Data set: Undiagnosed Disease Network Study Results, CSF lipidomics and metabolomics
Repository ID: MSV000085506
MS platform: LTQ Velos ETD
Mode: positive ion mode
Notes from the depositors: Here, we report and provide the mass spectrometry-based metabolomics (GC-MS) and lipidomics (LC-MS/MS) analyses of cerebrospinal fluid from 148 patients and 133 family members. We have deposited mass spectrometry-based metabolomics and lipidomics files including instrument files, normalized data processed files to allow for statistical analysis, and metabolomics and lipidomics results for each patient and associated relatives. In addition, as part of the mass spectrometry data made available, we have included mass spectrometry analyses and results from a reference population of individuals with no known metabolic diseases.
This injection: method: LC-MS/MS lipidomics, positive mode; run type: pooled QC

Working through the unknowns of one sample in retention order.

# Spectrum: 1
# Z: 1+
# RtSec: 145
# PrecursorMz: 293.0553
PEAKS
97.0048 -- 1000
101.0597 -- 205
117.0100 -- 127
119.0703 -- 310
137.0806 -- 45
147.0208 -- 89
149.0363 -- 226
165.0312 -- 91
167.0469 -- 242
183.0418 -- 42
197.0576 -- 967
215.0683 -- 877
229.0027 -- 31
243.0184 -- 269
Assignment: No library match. Ranked ion formulas (unconfirmed): C7H19O8P2+, score 0.67. Top candidate: [M+H]+ of C7H18O8P2. Assuming C7H19O8P2+: fragments: 243.0184 C6H13O6P2+, 197.0576 C6H14O5P+, 183.0418 C5H12O5P+, 167.0469 C5H12O4P+, 165.0312 C5H10O4P+, 149.0363 C5H10O3P+, 147.0208 C5H8O3P+, 137.0806 C5H13O4+, 119.0703 C5H11O3+, 101.0597 C5H9O2+, 97.0048 CH6O3P+.

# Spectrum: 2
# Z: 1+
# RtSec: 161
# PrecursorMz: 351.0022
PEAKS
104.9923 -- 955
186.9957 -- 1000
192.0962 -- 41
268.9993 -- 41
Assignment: Probably not a sample metabolite as such: salt cluster ion, C8H12O8Na5+.

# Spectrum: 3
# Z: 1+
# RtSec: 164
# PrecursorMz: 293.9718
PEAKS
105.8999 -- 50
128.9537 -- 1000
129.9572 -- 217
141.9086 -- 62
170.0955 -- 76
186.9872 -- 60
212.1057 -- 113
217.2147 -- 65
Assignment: Likely inorganic or metal-containing ion.

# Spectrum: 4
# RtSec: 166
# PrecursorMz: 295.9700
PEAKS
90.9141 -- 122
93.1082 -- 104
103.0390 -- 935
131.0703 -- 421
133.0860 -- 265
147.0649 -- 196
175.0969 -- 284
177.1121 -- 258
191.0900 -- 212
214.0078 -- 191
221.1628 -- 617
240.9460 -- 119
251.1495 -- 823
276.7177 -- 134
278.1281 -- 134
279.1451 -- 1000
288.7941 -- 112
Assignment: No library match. No formula scored well.

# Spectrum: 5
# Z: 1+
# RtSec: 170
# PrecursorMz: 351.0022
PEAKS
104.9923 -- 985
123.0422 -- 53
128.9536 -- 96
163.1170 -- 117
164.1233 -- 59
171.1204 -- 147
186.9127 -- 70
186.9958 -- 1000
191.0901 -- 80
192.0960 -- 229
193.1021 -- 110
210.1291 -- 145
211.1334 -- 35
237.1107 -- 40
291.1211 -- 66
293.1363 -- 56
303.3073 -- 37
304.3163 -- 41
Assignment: Probably not a sample metabolite as such: salt cluster ion, C8H12O8Na5+.

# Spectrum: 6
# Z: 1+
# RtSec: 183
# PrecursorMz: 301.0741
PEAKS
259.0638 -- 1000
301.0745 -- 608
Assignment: [M+H]+ of C16H13ClN2O2; best candidate, uncertain: Clobazam, CN1C(=O)CC(=O)N(c2ccccc2)c2cc(Cl)ccc21. This scan alone may not settle the call.
Structure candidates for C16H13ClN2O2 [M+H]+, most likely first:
Clobazam, CN1C(=O)CC(=O)N(c2ccccc2)c2cc(Cl)ccc21, p=61%
other, p=39%
Peaks:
301.0745 = C16H14ClN2O2+ (precursor)
259.0638 = C14H12ClN2O+

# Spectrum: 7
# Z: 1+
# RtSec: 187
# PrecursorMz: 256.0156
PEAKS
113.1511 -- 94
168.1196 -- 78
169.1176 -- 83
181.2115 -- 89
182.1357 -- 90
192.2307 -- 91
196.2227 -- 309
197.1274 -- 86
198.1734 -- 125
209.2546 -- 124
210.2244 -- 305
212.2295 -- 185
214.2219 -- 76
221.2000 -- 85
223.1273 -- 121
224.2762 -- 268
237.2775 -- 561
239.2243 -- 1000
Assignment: Best ion formula, uncertain: C9H8Cl2N5+. This scan alone may not settle the call.

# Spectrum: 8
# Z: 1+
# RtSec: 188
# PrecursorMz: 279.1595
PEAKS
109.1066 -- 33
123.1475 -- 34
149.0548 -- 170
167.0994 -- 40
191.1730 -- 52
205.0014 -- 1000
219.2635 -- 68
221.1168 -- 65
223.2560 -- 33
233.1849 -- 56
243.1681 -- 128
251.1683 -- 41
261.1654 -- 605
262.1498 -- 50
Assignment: The ion is C16H23O4+. This scan alone may not settle the call. Some main peaks are unassigned, so the spectrum may be mixed.

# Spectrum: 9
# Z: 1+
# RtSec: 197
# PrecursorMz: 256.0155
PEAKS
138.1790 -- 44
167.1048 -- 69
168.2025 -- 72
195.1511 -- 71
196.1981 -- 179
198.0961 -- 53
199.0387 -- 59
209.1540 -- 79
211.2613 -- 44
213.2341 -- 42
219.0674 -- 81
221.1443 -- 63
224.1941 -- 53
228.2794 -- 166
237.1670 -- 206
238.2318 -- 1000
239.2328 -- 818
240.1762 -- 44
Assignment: Best ion formula, uncertain: C9H8Cl2N5+. This scan alone may not settle the call.

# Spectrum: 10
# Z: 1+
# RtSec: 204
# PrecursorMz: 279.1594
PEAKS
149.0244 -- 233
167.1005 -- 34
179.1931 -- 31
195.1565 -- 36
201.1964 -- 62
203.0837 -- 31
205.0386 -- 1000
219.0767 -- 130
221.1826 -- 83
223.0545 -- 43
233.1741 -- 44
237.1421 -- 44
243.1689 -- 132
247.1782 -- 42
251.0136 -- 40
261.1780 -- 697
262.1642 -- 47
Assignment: Best ion formula, uncertain: C16H23O4+. Some main peaks are unassigned, so the spectrum may be mixed.

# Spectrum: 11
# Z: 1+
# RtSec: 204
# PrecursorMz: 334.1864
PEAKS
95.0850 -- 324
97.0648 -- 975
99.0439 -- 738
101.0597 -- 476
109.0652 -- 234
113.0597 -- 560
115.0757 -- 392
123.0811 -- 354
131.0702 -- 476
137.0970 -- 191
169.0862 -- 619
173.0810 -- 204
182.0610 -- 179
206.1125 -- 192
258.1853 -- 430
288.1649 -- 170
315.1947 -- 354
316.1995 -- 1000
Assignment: C15H28NO7+; most likely C15H24O7 as [M+NH4]+. No structure assigned. This scan alone may not settle the call.
Peaks:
182.0610 = C12H8NO+
173.0810 = C8H13O4+
169.0862 = C9H13O3+
137.0970 = C9H13O+
131.0702 = C6H11O3+
123.0811 = C8H11O+
115.0757 = C6H11O2+
113.0597 = C6H9O2+
109.0652 = C7H9O+
101.0597 = C5H9O2+
99.0439 = C5H7O2+
97.0648 = C6H9O+
95.0850 = C7H11+

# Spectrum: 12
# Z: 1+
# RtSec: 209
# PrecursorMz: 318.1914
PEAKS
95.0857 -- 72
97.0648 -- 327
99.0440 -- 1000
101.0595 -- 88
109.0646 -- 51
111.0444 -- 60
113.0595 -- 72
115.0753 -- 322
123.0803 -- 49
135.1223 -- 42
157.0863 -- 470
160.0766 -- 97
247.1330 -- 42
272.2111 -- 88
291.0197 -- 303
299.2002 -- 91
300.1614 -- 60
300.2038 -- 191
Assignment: Best ion formula, uncertain: C15H28NO6+.
Peaks:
247.1330 = C15H19O3+
160.0766 = C10H10NO+
157.0863 = C8H13O3+
123.0803 = C8H11O+
115.0753 = C6H11O2+
113.0595 = C6H9O2+
111.0444 = C6H7O2+
109.0646 = C7H9O+
101.0595 = C5H9O2+
99.0440 = C5H7O2+
97.0648 = C6H9O+
95.0857 = C7H11+

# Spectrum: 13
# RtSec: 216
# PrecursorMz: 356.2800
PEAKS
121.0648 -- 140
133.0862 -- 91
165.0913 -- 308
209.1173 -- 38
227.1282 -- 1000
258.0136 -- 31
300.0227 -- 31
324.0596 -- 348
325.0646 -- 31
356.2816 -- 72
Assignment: Tentatively CC(C)(C)CC(C)(C)c1ccc(OCCOCCOCCO)cc1 or a related isomer (C20H34O4, [M+NH4]+).
Structure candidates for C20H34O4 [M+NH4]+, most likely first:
CC(C)(C)CC(C)(C)c1ccc(OCCOCCOCCO)cc1, p=37%
CCCCCC(C)(C)c1ccc(OCCOCCOCCO)cc1, p=6%
other, p=57%
Peaks:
356.2816 = C20H38NO4+ (precursor)
227.1282 = C12H19O4+
165.0913 = C10H13O2+
121.0648 = C8H9O+

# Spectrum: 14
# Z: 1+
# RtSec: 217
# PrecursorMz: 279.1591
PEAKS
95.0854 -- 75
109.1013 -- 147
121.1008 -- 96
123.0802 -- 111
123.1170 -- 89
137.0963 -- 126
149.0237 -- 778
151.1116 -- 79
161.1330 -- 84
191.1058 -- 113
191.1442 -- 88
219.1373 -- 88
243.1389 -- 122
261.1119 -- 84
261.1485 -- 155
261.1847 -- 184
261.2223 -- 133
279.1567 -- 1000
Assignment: C16H23O4+; most likely C16H22O4 as [M+H]+. No structure assigned.
Structure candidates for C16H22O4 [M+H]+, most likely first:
Dibutyl phthalate, CCCCOC(=O)c1ccccc1C(=O)OCCCC, p=15%
Octyl hydrogen phthalate, CCCCCCCCOC(=O)c1ccccc1C(=O)O, p=4%
other, p=81%
Peaks:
279.1567 = C16H23O4+ (precursor)
261.1485 = C16H21O3+
243.1389 = C16H19O2+
219.1373 = C14H19O2+
191.1442 = C13H19O+
161.1330 = C12H17+
151.1116 = C10H15O+
149.0237 = C8H5O3+
137.0963 = C9H13O+
123.1170 = C9H15+
123.0802 = C8H11O+
121.1008 = C9H13+
109.1013 = C8H13+
95.0854 = C7H11+

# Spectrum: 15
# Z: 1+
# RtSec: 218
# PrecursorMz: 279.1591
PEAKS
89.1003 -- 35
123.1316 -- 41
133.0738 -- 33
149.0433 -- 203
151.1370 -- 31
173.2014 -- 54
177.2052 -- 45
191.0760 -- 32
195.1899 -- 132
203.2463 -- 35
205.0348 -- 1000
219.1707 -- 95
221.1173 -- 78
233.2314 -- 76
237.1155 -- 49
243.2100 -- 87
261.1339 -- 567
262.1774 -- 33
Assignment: The ion is C16H23O4+. This scan alone may not settle the call. Some main peaks are unassigned, so the spectrum may be mixed.

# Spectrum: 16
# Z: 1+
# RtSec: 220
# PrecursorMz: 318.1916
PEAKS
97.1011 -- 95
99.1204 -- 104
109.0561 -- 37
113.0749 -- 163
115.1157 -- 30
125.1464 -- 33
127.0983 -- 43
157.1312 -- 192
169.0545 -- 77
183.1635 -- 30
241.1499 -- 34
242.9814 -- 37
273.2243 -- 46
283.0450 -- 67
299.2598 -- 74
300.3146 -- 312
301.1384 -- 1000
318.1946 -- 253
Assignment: The ion is C15H28NO6+. This scan alone may not settle the call. Some main peaks are unassigned, so the spectrum may be mixed.

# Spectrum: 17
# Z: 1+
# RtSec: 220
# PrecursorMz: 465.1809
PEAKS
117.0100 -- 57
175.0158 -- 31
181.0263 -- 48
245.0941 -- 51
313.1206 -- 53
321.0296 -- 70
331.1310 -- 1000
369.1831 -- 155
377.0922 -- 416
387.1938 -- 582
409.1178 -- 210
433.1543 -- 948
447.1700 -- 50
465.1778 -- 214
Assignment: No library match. Ranked ion formulas (unconfirmed): C20H35O8P2+, score 0.58. Top candidate: [M+H]+ of C20H34O8P2. Assuming C20H35O8P2+: peaks explained: 447.1700 C20H33O7P2+, 433.1543 C19H31O7P2+, 409.1178 C16H27O8P2+, 377.0922 C15H23O7P2+, 369.1831 C19H30O5P+, 321.0296 C11H15O7P2+, 313.1206 C15H22O5P+, 245.0941 C11H18O4P+, 181.0263 C5H10O5P+. Neutral losses: CH4O to 433.1543, C4H8 to 409.1178.

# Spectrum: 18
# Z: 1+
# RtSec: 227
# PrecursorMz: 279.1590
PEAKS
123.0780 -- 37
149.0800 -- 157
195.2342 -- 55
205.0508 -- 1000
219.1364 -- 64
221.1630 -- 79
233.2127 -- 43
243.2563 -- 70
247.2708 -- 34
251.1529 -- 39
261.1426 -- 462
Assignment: The ion is C16H23O4+. This scan alone may not settle the call. Some main peaks are unassigned, so the spectrum may be mixed.

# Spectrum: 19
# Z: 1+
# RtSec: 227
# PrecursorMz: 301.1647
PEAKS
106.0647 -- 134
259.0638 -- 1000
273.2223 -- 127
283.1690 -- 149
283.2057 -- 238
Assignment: Best ion formula, uncertain: C15H25O6+. Another ion of the same compound would help confirm this.

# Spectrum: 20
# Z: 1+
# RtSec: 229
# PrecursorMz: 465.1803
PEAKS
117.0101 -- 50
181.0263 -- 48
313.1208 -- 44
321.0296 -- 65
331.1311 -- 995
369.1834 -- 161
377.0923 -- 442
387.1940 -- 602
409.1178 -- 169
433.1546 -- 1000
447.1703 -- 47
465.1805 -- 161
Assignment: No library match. Ranked ion formulas (unconfirmed): C20H35O8P2+, score 0.81. Top candidate: [M+H]+ of C20H34O8P2. Assuming C20H35O8P2+: peaks explained: 447.1703 C20H33O7P2+, 433.1546 C19H31O7P2+, 409.1178 C16H27O8P2+, 377.0923 C15H23O7P2+, 369.1834 C19H30O5P+, 321.0296 C11H15O7P2+, 313.1208 C15H22O5P+, 181.0263 C5H10O5P+. Neutral losses: CH4O to 433.1546, C4H8 to 409.1178.

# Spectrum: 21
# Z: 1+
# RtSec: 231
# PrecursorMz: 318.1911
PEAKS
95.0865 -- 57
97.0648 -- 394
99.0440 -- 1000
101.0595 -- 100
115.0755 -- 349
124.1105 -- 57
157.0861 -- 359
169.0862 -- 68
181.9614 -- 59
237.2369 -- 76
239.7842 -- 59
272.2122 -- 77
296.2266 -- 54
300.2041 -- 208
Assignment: Best ion formula, uncertain: C15H28NO6+.
Peaks:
169.0862 = C9H13O3+
157.0861 = C8H13O3+
115.0755 = C6H11O2+
101.0595 = C5H9O2+
99.0440 = C5H7O2+
97.0648 = C6H9O+
95.0865 = C7H11+

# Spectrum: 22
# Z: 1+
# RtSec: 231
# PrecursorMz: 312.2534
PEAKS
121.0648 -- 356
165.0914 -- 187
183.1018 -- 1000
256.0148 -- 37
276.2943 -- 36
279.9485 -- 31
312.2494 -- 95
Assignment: Tentatively NP-40, CC(C)(C)CC(C)(C)c1ccc(OCCOCCO)cc1 or a related isomer (C18H30O3, [M+NH4]+).
Structure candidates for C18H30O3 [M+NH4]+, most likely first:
NP-40, CC(C)(C)CC(C)(C)c1ccc(OCCOCCO)cc1, p=44%
other, p=56%
Peaks:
183.1018 = C10H15O3+
165.0914 = C10H13O2+
121.0648 = C8H9O+

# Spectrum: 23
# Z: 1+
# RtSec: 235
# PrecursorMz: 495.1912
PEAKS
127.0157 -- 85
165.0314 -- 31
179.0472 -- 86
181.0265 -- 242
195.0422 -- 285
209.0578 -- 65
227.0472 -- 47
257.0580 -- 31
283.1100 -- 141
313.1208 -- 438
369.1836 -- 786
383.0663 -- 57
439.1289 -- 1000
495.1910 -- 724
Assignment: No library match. Ranked ion formulas (unconfirmed): C21H37O9P2+, score 0.85. Top candidate: [M+H]+ of C21H36O9P2. Assuming C21H37O9P2+: peaks explained: 439.1289 C17H29O9P2+, 383.0663 C13H21O9P2+, 369.1836 C19H30O5P+, 313.1208 C15H22O5P+, 283.1100 C14H20O4P+, 227.0472 C10H12O4P+, 209.0578 C7H14O5P+, 195.0422 C6H12O5P+, 181.0265 C5H10O5P+, 179.0472 C6H12O4P+, 127.0157 C2H8O4P+. Neutral losses: C4H8 to 439.1289.

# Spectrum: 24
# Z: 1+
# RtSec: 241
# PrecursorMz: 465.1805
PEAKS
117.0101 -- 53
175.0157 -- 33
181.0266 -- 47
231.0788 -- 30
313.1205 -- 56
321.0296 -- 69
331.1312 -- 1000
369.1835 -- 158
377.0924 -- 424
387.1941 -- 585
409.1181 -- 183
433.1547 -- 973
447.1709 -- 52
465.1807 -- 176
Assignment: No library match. Ranked ion formulas (unconfirmed): C20H35O8P2+, score 0.82. Top candidate: [M+H]+ of C20H34O8P2. Assuming C20H35O8P2+: peaks explained: 447.1709 C20H33O7P2+, 433.1547 C19H31O7P2+, 409.1181 C16H27O8P2+, 377.0924 C15H23O7P2+, 369.1835 C19H30O5P+, 321.0296 C11H15O7P2+, 313.1205 C15H22O5P+, 181.0266 C5H10O5P+. Neutral losses: CH4O to 433.1547, C4H8 to 409.1181.

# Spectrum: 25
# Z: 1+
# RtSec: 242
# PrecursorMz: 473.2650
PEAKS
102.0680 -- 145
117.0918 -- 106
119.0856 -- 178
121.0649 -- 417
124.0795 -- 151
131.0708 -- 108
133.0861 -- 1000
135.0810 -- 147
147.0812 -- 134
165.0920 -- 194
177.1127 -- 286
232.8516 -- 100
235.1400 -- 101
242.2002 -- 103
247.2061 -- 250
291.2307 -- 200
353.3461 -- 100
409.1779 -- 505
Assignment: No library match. No formula scored well. Fragments with one fitting formula: 135.0810 C9H11O+, 133.0861 C6H13O3+, 131.0708 C6H11O3+, 121.0649 C8H9O+, 119.0856 C9H11+.
